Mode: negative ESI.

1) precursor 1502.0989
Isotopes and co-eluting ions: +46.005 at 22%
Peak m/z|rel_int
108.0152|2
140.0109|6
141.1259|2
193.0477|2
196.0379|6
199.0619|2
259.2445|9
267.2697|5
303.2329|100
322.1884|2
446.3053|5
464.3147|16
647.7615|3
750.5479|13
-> Lipid PE O-38:5 (C43H78NO7P, [2M-H]-); chains and positions are not fixed. Another ion of the same compound would help confirm this. tR 11.0 min.
Annotated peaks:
  464.3147: C23H47NO6P-
  446.3053: C23H45NO5P-
  303.2329: C20H31O2-
  267.2697: C18H35O-
  259.2445: C19H31-
  196.0379: C5H11NO5P-

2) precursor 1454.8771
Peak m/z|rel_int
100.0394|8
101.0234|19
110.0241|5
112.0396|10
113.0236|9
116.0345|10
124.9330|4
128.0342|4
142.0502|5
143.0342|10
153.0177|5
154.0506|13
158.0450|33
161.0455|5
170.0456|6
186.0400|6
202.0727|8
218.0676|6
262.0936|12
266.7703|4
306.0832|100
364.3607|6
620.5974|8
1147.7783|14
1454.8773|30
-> Tentatively CCCCCCCCCCCCCC=CC(O)C(COC1OC(CO)C(OC2OC(CO)C(OC3OC(CO)C(O)C(O)C3NC(C)=O)C(OC3(C(=O)O)CC(O)C(NC(=O)CO)C(C(O)C(O)CO)O3)C2O)C(O)C1O)NC(=O)CCCCCCCCCCCCCCCCCCCCC or a related isomer (C71H129N3O27, [M-H]-). Likely class: Sphingolipids. tR 10.9 min.
Chance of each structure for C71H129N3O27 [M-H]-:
  CCCCCCCCCCCCCC=CC(O)C(COC1OC(CO)C(OC2OC(CO)C(OC3OC(CO)C(O)C(O)C3NC(C)=O)C(OC3(C(=O)O)CC(O)C(NC(=O)CO)C(C(O)C(O)CO)O3)C2O)C(O)C1O)NC(=O)CCCCCCCCCCCCCCCCCCCCC, p=0.16
  not listed, p=0.84
Annotated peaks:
  1454.8773: precursor
  364.3607: C24H46NO-
  306.0832: C11H16NO9-
  262.0936: C10H16NO7-
  218.0676: C8H12NO6-
  202.0727: C8H12NO5-
  170.0456: C7H8NO4-
  161.0455: C6H9O5-
  154.0506: C7H8NO3-

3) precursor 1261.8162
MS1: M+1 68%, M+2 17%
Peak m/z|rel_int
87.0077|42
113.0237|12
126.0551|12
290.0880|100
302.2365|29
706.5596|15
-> C65H117N2O21-; most likely C65H118N2O21 as [M-H]-. No structure assigned. Likely class: Sphingolipids. A better scan would help confirm this. tR 10.9 min.
Chance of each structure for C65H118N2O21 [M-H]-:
  GM3 d18:1/24:1, CCCCCCCCC=CCCCCCCCCCCCCCC(=O)NC(COC1OC(CO)C(OC2OC(CO)C(O)C(OC3(C(=O)O)CC(O)C(NC(C)=O)C(C(O)C(O)CO)O3)C2O)C(O)C1O)C(O)C=CCCCCCCCCCCCCC, p=0.44
  GM3 d20:1/22:1, CCCCCCCCC=CCCCCCCCCCCCC(=O)NC(COC1OC(CO)C(OC2OC(CO)C(O)C(OC3(C(=O)O)CC(O)C(NC(C)=O)C(C(O)C(O)CO)O3)C2O)C(O)C1O)C(O)C=CCCCCCCCCCCCCCCC, p=0.06
  GM3 d20:0/22:2, CCCCCC=CCC=CCCCCCCCCCCCC(=O)NC(COC1OC(CO)C(OC2OC(CO)C(O)C(OC3(C(=O)O)CC(O)C(NC(C)=O)C(C(O)C(O)CO)O3)C2O)C(O)C1O)C(O)CCCCCCCCCCCCCCCCC, p=0.03
  not listed, p=0.47
Annotated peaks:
  302.2365: C19H30N2O-•
  290.0880: C11H16NO8-

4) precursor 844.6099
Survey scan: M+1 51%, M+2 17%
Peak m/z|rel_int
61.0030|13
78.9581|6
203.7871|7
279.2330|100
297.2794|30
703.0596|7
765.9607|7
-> A weak lead: PC 36:2, C44H84NO8P, [M+CH3COO]-. Another ion of the same compound would help confirm this. tR 11.0 min.
Annotated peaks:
  279.2330: C18H31O2-

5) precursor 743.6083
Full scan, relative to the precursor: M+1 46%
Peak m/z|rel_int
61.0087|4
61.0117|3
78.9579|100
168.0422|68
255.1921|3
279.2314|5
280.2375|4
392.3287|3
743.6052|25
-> Best ion formula, uncertain: C42H84N2O6P-. Another ion of the same compound would help confirm this. tR 11.2 min.

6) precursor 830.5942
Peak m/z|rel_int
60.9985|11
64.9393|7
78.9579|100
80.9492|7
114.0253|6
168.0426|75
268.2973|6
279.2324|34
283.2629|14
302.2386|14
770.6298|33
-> Ion formula C45H85NO10P-; adduct and structure open. A better scan would help confirm this. The spectrum may be mixed. tR 11.2 min.

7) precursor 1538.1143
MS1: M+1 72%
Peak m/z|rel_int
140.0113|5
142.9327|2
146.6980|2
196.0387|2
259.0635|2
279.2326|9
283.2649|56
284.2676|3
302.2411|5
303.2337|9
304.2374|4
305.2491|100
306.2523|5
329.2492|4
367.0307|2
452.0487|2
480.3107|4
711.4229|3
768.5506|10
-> Lipid PE 38:3 (C43H80NO8P, [2M-H]-); chains and positions are not fixed. Another ion of the same compound would help confirm this. tR 10.9 min.
Annotated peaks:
  480.3107: C23H47NO7P-
  305.2491: C20H33O2-
  303.2337: C20H31O2-
  283.2649: C18H35O2-

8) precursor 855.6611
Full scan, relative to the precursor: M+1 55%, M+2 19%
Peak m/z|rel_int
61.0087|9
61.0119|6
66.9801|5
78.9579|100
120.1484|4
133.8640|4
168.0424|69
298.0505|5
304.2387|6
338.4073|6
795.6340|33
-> Best ion formula, uncertain: C48H92N2O8P-. Another ion of the same compound would help confirm this. tR 11.1 min.
Annotated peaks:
  795.6340: C47H88O7P-
  298.0505: C12H13NO6P-
  168.0424: C8H8O4-•

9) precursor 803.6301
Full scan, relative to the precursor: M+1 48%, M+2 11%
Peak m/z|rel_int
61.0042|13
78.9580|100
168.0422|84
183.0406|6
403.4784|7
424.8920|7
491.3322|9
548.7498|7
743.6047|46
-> Best ion formula, uncertain: C44H88N2O8P-. A better scan would help confirm this. tR 11.2 min.

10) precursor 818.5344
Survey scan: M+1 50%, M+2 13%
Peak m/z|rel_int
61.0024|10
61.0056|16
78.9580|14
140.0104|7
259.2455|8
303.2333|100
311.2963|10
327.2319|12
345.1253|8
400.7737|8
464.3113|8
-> Probably PE O-38:5, C43H78NO7P, as [M-H+HCOONa]-. Another ion of the same compound would help confirm this. tR 11.0 min.
Annotated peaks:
  345.1253: C17H23NaO4P-
  311.2963: C20H39O2-
  303.2333: C20H31O2-

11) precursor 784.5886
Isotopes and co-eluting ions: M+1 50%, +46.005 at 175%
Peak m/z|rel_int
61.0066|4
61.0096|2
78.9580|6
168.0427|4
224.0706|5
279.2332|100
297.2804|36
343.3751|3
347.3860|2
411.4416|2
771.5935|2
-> C44H83NO8P-; most likely C44H84NO8P as [M-H]-. No structure assigned. Likely class: Glycerophospholipids. tR 10.9 min.
Annotated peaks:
  297.2804: C19H37O2-
  279.2332: C18H31O2-
  224.0706: C7H15NO5P-

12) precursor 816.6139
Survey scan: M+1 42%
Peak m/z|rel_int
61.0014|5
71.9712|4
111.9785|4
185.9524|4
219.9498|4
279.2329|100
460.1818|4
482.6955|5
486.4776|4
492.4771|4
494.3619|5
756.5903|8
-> A weak lead: PC O-36:2, C44H86NO7P, [M+HCOO]-. A better scan would help confirm this. tR 11.0 min.
Annotated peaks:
  494.3619: C25H53NO6P-
  279.2329: C18H31O2-

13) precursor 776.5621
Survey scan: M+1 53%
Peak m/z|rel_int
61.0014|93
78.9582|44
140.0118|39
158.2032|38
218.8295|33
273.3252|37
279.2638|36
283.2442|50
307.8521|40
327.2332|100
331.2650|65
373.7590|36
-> Ion formula C45H79NO7P-; adduct and structure open. A better scan would help confirm this. Much of the strong signal is not assigned to this ion. tR 10.9 min.

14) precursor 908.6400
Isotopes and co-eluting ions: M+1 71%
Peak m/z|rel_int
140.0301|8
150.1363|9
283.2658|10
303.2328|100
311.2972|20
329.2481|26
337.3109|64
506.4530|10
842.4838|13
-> C51H91NO10P-; most likely C50H90NO8P as [M+HCOO]-. No structure assigned. Likely class: Glycerophospholipids. tR 11.1 min.
Annotated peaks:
  337.3109: C22H41O2-
  311.2972: C20H39O2-
  303.2328: C20H31O2-
  283.2658: C18H35O2-

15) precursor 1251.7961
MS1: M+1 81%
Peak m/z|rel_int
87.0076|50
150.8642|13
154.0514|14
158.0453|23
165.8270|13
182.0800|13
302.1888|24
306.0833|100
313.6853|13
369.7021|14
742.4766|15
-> C63H115N2O22-; most likely C63H116N2O22 as [M-H]-. No structure assigned. tR 11.0 min.
Annotated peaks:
  742.4766: C39H68NO12-
  306.0833: C11H16NO9-
  302.1888: C19H26O3-•
  154.0514: C7H8NO3-

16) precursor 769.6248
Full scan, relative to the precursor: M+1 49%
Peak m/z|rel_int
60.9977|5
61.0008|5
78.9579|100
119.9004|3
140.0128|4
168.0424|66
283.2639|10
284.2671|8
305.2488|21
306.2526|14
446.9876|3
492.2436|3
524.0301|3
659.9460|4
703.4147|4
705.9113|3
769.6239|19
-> Best ion formula, uncertain: C44H86N2O6P-. Another ion of the same compound would help confirm this. tR 11.1 min.

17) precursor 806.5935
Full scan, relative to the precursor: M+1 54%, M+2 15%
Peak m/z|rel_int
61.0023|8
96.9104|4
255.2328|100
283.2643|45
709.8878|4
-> Best ion formula, uncertain: C43H85NO10P-. Likely class: Glycerophospholipids. tR 11.1 min.
Annotated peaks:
  283.2643: C18H35O2-
  255.2328: C16H31O2-

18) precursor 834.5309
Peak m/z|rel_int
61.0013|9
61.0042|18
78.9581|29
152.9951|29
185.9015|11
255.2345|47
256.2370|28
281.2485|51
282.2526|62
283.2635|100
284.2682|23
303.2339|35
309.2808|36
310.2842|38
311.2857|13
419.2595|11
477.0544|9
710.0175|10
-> Best ion formula, uncertain: C46H77NO10P-. The spectrum may be mixed. tR 11.0 min.

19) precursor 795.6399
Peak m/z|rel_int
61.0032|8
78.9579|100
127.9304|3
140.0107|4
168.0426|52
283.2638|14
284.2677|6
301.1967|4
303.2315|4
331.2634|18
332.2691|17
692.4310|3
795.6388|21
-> Best ion formula, uncertain: C46H88N2O6P-. Another ion of the same compound would help confirm this. The spectrum may be mixed. tR 11.2 min.

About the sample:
Source: Mus musculus
Acquired on: Thermo Q Exactive HF-X Orbitrap
Method: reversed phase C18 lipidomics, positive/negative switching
Genotype: wild type
Strain: C57BL/6J
Extract: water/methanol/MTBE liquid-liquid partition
Material: liver
Sample metadata: chromatography: Reversed phase; Acquity BEH C18 (100 x 2.1mm, 1.7um)
Project: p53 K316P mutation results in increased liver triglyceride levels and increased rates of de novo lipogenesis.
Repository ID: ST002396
